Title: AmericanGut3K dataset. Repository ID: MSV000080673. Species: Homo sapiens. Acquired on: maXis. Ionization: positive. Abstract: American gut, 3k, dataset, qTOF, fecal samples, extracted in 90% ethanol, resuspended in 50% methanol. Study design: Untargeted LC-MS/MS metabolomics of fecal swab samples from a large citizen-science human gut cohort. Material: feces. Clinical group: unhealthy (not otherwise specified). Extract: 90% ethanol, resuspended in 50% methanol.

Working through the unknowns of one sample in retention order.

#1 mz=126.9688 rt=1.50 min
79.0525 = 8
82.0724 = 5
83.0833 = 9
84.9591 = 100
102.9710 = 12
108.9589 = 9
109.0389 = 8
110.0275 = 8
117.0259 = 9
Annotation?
Precursor loses C2H2O to 84.9591.

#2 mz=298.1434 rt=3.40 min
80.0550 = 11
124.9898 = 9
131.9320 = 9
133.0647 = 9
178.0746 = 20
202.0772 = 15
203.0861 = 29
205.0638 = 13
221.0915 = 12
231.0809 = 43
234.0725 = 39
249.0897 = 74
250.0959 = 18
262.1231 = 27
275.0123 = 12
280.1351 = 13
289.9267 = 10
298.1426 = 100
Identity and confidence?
Ion C18H20NO3+, likely [M+H]+ of C18H19NO3; structure open.
Peaks:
133.0647 = C9H9O+
202.0772 = C16H10+•
203.0861 = C16H11+ (loss of C2H9NO3)
205.0638 = C15H9O+ (loss of C3H11NO2)
231.0809 = C17H11O+ (loss of CH9NO2)
249.0897 = C17H13O2+ (loss of CH7NO)
262.1231 = C18H16NO+ (loss of 2 H2O)
298.1426 = C18H20NO3+ precursor
Candidates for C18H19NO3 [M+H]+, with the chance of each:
38% CN1CCc2ccc(CO)c3c2C1Cc1ccc(O)c(O)c1-3
62% something else

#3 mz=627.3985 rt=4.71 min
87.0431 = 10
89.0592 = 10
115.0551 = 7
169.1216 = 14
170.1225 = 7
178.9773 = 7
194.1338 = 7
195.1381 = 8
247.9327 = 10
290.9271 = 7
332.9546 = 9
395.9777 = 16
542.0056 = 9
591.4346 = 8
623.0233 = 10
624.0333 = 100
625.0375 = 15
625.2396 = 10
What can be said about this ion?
Fragments with one fitting formula: 89.0592 C4H9O2+, 87.0431 C4H7O2+.

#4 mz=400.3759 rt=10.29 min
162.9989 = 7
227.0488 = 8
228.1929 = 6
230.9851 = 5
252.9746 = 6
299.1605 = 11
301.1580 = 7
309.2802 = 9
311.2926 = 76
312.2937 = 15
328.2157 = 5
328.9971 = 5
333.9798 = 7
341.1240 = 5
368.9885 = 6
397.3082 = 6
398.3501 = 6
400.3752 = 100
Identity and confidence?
Best ion formula, uncertain: C24H50NO3+. A better scan would help confirm this.
Peaks:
311.2926 = C20H39O2+ (loss of C4H11NO)
400.3752 = C24H50NO3+ precursor
